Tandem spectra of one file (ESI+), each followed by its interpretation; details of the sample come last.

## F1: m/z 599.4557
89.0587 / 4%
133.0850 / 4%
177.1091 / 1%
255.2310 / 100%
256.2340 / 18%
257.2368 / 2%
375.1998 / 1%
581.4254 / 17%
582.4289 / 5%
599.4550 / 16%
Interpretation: Ion formula probably C40H59N2O2+. The call may need more than this one scan. Estimated probability 0.67. Eluted at 415 s.
Fragment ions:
  255.2310 C16H31O2+
  599.4550 precursor
Chance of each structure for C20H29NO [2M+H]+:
  2-Undecyl-4(1H)-quinolinone, CCCCCCCCCCCc1cc(=O)c2ccccc2[nH]1, p=0.30
  something else, p=0.70

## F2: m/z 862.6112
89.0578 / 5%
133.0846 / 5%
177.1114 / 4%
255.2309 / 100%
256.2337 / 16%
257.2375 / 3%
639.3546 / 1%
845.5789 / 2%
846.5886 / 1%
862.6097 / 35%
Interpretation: [M+NH4]+ of C42H84O16; probably CCCCCCCCCCCCCC(=O)OCCOCCOCCOCCOCCOCCOCCOCCOCCOCCOCCOCCOCCOCCO or a near isomer. Class: Fatty Acyls. Estimated probability 0.78. Eluted at 411 s.
Fragment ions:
  89.0578 C4H9O2+
  133.0846 C6H13O3+
  255.2309 C16H31O2+
  862.6097 precursor
Chance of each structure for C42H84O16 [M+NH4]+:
  CCCCCCCCCCCCCC(=O)OCCOCCOCCOCCOCCOCCOCCOCCOCCOCCOCCOCCOCCOCCO, p=0.78
  something else, p=0.22

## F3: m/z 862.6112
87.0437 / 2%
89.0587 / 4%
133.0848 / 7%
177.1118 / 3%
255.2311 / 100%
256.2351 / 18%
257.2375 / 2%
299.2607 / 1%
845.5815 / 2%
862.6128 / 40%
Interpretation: [M+NH4]+ of C42H84O16; probably CCCCCCCCCCCCCC(=O)OCCOCCOCCOCCOCCOCCOCCOCCOCCOCCOCCOCCOCCOCCO or a near isomer. Class: Fatty Acyls. Estimated probability 0.78. Eluted at 408 s.
Fragment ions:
  89.0587 C4H9O2+
  133.0848 C6H13O3+
  255.2311 C16H31O2+
  862.6128 precursor
Chance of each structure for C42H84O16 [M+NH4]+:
  CCCCCCCCCCCCCC(=O)OCCOCCOCCOCCOCCOCCOCCOCCOCCOCCOCCOCCOCCOCCO, p=0.78
  something else, p=0.22

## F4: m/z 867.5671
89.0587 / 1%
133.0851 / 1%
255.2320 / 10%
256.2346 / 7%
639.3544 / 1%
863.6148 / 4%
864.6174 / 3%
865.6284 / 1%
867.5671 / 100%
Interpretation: Ion formula probably C42H84NaO16+. Another ion of the same compound would help confirm this. Eluted at 411 s.

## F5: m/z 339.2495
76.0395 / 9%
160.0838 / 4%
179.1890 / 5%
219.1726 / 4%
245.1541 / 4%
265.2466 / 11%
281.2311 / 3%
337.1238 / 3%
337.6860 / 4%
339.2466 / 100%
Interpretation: Ion formula probably C18H36NaO4+. A better scan would help confirm this. Eluted at 422 s.

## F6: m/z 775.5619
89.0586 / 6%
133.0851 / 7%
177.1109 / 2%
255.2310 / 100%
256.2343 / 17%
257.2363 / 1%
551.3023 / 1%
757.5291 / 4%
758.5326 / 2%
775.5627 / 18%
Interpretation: Ion formula probably C39H81O14+. The selected precursor is its M+2 isotope peak. Estimated probability 0.52. Eluted at 413 s.

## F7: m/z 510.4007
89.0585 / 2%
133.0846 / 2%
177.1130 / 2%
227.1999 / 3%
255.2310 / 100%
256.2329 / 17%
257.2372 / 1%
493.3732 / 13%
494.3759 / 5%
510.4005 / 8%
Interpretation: [M+NH4]+ of C26H52O8; a weak lead is CCCCCCCCCCCCCC(=O)OCCOCCOCCOCCOCCOCCO or something close to it. Class: Fatty Acyls. Estimated probability 0.60. Eluted at 418 s.
Fragment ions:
  255.2310 C16H31O2+
  493.3732 C26H53O8+ (NH3 lost)
  510.4005 precursor
Chance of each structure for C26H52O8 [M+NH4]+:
  CCCCCCCCCCCCCC(=O)OCCOCCOCCOCCOCCOCCO, p=0.60
  something else, p=0.40

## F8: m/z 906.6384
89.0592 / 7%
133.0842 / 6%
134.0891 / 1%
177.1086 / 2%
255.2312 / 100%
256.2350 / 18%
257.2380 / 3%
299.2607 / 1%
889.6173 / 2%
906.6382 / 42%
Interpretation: [M+NH4]+ of C44H88O17; probably CCCCCCCCCCCCCC(=O)OCCOCCOCCOCCOCCOCCOCCOCCOCCOCCOCCOCCOCCOCCOCCO or a near isomer. Class: Fatty Acyls. Estimated probability 0.78. Eluted at 409 s.
Fragment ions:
  89.0592 C4H9O2+
  133.0842 C6H13O3+
  255.2312 C16H31O2+
  906.6382 precursor
Chance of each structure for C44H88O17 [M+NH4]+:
  CCCCCCCCCCCCCC(=O)OCCOCCOCCOCCOCCOCCOCCOCCOCCOCCOCCOCCOCCOCCOCCO, p=0.78
  something else, p=0.22

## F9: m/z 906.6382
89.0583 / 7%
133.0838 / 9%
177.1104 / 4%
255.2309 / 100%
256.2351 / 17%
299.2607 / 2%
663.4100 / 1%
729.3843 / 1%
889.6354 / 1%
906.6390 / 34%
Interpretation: [M+NH4]+ of C44H88O17; probably CCCCCCCCCCCCCC(=O)OCCOCCOCCOCCOCCOCCOCCOCCOCCOCCOCCOCCOCCOCCOCCO or a near isomer. Class: Fatty Acyls. Estimated probability 0.78. Eluted at 408 s.
Fragment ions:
  89.0583 C4H9O2+
  133.0838 C6H13O3+
  255.2309 C16H31O2+
  906.6390 precursor
Chance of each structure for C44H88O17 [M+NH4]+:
  CCCCCCCCCCCCCC(=O)OCCOCCOCCOCCOCCOCCOCCOCCOCCOCCOCCOCCOCCOCCOCCO, p=0.78
  something else, p=0.22

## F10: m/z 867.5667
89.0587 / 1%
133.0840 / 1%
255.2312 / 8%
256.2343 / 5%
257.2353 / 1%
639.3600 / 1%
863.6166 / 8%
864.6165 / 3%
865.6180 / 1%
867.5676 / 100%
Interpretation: Ion formula probably C42H84NaO16+. Another ion of the same compound would help confirm this. Eluted at 409 s.

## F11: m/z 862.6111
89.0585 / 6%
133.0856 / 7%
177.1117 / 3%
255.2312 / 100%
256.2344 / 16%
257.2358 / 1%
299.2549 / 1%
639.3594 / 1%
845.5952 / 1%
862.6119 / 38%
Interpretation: [M+NH4]+ of C42H84O16; probably CCCCCCCCCCCCCC(=O)OCCOCCOCCOCCOCCOCCOCCOCCOCCOCCOCCOCCOCCOCCO or a near isomer. Class: Fatty Acyls. Estimated probability 0.78. Eluted at 409 s.
Fragment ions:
  89.0585 C4H9O2+
  133.0856 C6H13O3+
  255.2312 C16H31O2+
  862.6119 precursor
Chance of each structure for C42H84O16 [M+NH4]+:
  CCCCCCCCCCCCCC(=O)OCCOCCOCCOCCOCCOCCOCCOCCOCCOCCOCCOCCOCCOCCO, p=0.78
  something else, p=0.22

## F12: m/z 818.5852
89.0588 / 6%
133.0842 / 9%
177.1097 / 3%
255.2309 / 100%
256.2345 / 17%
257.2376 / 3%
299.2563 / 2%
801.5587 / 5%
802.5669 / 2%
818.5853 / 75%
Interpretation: [M+NH4]+ of C40H80O15; probably CCCCCCCCCCCCCC(=O)OCCOCCOCCOCCOCCOCCOCCOCCOCCOCCOCCOCCOCCO or a near isomer. Class: Fatty Acyls. Estimated probability 0.78. Eluted at 412 s.
Fragment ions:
  89.0588 C4H9O2+
  133.0842 C6H13O3+
  255.2309 C16H31O2+
  801.5587 C40H81O15+ (NH3 lost)
  818.5853 precursor
Chance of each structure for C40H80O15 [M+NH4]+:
  CCCCCCCCCCCCCC(=O)OCCOCCOCCOCCOCCOCCOCCOCCOCCOCCOCCOCCOCCO, p=0.78
  something else, p=0.22

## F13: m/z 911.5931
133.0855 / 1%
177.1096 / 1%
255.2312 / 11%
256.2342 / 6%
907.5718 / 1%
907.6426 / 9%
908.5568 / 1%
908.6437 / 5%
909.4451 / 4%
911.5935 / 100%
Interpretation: [M+Na]+ of C44H88O17; probably CCCCCCCCCCCCCC(=O)OCCOCCOCCOCCOCCOCCOCCOCCOCCOCCOCCOCCOCCOCCOCCO or a near isomer. Eluted at 408 s.

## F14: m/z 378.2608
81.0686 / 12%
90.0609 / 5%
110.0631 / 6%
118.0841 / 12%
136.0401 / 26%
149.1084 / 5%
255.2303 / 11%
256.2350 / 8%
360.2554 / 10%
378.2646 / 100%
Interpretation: Ion formula probably C22H36NO4+. Eluted at 426 s.

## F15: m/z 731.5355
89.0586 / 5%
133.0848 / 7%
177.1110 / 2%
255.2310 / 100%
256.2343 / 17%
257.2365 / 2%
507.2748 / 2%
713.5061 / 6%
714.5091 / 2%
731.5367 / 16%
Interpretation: Ion formula probably C37H77O13+. The selected precursor is its M+2 isotope peak. Estimated probability 0.51. Eluted at 413 s.

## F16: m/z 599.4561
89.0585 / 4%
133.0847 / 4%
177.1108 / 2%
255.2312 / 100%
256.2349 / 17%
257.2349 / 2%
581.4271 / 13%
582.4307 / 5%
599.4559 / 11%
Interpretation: Ion formula probably C40H59N2O2+. The call may need more than this one scan. Estimated probability 0.65. Eluted at 417 s.
Fragment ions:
  255.2312 C16H31O2+
  599.4559 precursor
Chance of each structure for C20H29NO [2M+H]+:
  2-Undecyl-4(1H)-quinolinone, CCCCCCCCCCCc1cc(=O)c2ccccc2[nH]1, p=0.30
  something else, p=0.70

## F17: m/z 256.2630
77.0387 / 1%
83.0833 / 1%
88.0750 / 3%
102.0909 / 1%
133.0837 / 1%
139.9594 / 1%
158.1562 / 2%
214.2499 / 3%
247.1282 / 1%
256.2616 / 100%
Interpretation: Likely formula C16H33NO ([M+H]+, ion C16H34NO+). Eluted at 424 s.

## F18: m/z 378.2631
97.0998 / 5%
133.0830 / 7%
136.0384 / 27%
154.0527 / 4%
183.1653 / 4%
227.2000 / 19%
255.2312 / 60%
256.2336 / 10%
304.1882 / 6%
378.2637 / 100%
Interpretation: Ion formula probably C22H36NO4+. Estimated probability 0.90. Eluted at 424 s.
Fragment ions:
  97.0998 C7H13+
  136.0384 C7H6NO2+
  227.2000 C14H27O2+
  255.2312 C16H31O2+
  304.1882 C18H26NO3+ (C4H10O lost)
  378.2637 precursor

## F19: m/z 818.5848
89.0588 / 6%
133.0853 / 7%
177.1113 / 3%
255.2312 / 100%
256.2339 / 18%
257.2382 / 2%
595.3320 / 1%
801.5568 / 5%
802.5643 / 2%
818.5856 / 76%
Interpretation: [M+NH4]+ of C40H80O15; probably CCCCCCCCCCCCCC(=O)OCCOCCOCCOCCOCCOCCOCCOCCOCCOCCOCCOCCOCCO or a near isomer. Class: Fatty Acyls. Estimated probability 0.78. Eluted at 411 s.
Fragment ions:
  89.0588 C4H9O2+
  133.0853 C6H13O3+
  255.2312 C16H31O2+
  801.5568 C40H81O15+ (NH3 lost)
  818.5856 precursor
Chance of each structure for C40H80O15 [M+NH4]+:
  CCCCCCCCCCCCCC(=O)OCCOCCOCCOCCOCCOCCOCCOCCOCCOCCOCCOCCOCCO, p=0.78
  something else, p=0.22

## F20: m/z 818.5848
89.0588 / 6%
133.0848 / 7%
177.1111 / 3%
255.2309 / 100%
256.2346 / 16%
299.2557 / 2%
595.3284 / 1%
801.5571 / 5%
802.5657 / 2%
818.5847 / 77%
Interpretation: [M+NH4]+ of C40H80O15; probably CCCCCCCCCCCCCC(=O)OCCOCCOCCOCCOCCOCCOCCOCCOCCOCCOCCOCCOCCO or a near isomer. Class: Fatty Acyls. Estimated probability 0.78. Eluted at 410 s.
Fragment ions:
  89.0588 C4H9O2+
  133.0848 C6H13O3+
  255.2309 C16H31O2+
  801.5571 C40H81O15+ (NH3 lost)
  818.5847 precursor
Chance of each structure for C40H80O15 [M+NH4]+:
  CCCCCCCCCCCCCC(=O)OCCOCCOCCOCCOCCOCCOCCOCCOCCOCCOCCOCCOCCO, p=0.78
  something else, p=0.22

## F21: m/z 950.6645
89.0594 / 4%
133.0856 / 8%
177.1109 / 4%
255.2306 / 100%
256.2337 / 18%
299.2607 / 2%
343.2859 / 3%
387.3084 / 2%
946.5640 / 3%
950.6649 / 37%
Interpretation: [M+NH4]+ of C46H92O18; probably CCCCCCCCCCCCCC(=O)OCCOCCOCCOCCOCCOCCOCCOCCOCCOCCOCCOCCOCCOCCOCCOCCO or a near isomer. Class: Fatty Acyls. Estimated probability 0.72. Eluted at 409 s.
Fragment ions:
  89.0594 C4H9O2+
  133.0856 C6H13O3+
  177.1109 C8H17O4+
  255.2306 C16H31O2+
  950.6649 precursor
Chance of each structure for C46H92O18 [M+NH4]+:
  CCCCCCCCCCCCCC(=O)OCCOCCOCCOCCOCCOCCOCCOCCOCCOCCOCCOCCOCCOCCOCCOCCO, p=0.72
  something else, p=0.28

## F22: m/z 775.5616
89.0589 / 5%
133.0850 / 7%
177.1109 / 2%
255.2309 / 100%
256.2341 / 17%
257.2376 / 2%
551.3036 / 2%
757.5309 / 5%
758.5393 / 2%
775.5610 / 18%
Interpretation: Ion formula probably C39H81O14+. The selected precursor is its M+2 isotope peak. Estimated probability 0.60. Eluted at 412 s.

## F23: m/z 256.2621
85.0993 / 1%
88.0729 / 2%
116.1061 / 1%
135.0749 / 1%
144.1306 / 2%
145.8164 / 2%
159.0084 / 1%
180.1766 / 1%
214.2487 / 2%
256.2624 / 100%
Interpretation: The ion is C16H34NO+. A better scan would help confirm this. Eluted at 425 s.

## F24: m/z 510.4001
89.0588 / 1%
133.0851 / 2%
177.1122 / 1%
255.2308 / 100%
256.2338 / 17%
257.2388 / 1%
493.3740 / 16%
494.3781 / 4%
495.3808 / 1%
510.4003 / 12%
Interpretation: [M+NH4]+ of C26H52O8; a weak lead is CCCCCCCCCCCCCC(=O)OCCOCCOCCOCCOCCOCCO or something close to it. Class: Fatty Acyls. Estimated probability 0.60. Eluted at 418 s.
Fragment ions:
  255.2308 C16H31O2+
  493.3740 C26H53O8+ (NH3 lost)
  510.4003 precursor
Chance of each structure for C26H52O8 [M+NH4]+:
  CCCCCCCCCCCCCC(=O)OCCOCCOCCOCCOCCOCCO, p=0.60
  something else, p=0.40

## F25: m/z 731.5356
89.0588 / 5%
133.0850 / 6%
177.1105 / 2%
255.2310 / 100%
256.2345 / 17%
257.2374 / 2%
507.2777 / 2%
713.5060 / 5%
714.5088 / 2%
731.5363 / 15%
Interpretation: Ion formula probably C37H77O13+. The selected precursor is its M+2 isotope peak. Estimated probability 0.58. Eluted at 412 s.

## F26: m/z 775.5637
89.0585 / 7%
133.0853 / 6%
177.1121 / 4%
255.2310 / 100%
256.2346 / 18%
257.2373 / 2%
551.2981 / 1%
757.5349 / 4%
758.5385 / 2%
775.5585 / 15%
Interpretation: Ion formula probably C39H81O14+. The selected precursor is its M+2 isotope peak. Estimated probability 0.60. Eluted at 414 s.

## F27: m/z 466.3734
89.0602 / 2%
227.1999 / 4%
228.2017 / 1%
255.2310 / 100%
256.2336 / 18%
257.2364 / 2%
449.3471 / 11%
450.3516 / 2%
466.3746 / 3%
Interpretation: [M+NH4]+ of C24H48O7; a weak lead is CCCCCCCCCCCCCC(=O)OCCOCCOCCOCCOCCO or something close to it. Class: Fatty Acyls. Estimated probability 0.67. Eluted at 421 s.
Fragment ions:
  227.1999 C14H27O2+
  255.2310 C16H31O2+
  449.3471 C24H49O7+ (NH3 lost)
  466.3746 precursor
Chance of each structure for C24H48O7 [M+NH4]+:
  CCCCCCCCCCCCCC(=O)OCCOCCOCCOCCOCCO, p=0.67
  something else, p=0.33

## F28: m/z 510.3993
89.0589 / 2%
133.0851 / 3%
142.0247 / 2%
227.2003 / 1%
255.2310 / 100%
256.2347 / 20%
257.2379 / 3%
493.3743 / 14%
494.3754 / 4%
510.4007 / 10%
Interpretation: [M+NH4]+ of C26H52O8; a weak lead is CCCCCCCCCCCCCC(=O)OCCOCCOCCOCCOCCOCCO or something close to it. Class: Fatty Acyls. Estimated probability 0.60. Eluted at 419 s.
Fragment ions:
  255.2310 C16H31O2+
  493.3743 C26H53O8+ (NH3 lost)
  510.4007 precursor
Chance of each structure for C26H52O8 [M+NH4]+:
  CCCCCCCCCCCCCC(=O)OCCOCCOCCOCCOCCOCCO, p=0.60
  something else, p=0.40

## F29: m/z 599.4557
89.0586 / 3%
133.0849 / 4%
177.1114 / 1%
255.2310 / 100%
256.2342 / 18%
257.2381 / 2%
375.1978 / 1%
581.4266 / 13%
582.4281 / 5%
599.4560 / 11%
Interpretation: Ion formula probably C40H59N2O2+. The call may need more than this one scan. Estimated probability 0.67. Eluted at 416 s.
Fragment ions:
  255.2310 C16H31O2+
  599.4560 precursor
Chance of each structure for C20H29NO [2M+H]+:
  2-Undecyl-4(1H)-quinolinone, CCCCCCCCCCCc1cc(=O)c2ccccc2[nH]1, p=0.30
  something else, p=0.70

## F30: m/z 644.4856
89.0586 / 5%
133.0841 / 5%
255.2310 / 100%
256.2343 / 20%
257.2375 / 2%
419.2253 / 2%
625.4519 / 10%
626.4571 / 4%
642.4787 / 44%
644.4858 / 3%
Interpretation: Ion formula probably C34H71KNO7+. Another ion of the same compound would help confirm this. Estimated probability 0.61. Eluted at 415 s.
Fragment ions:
  255.2310 C16H31O2+

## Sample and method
Source: Homo sapiens
MS platform: maXis
Study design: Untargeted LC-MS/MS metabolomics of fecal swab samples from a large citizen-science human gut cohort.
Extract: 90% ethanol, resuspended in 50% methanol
Clinical group: unhealthy (not otherwise specified)
Material: feces
Project: AmericanGut3K dataset
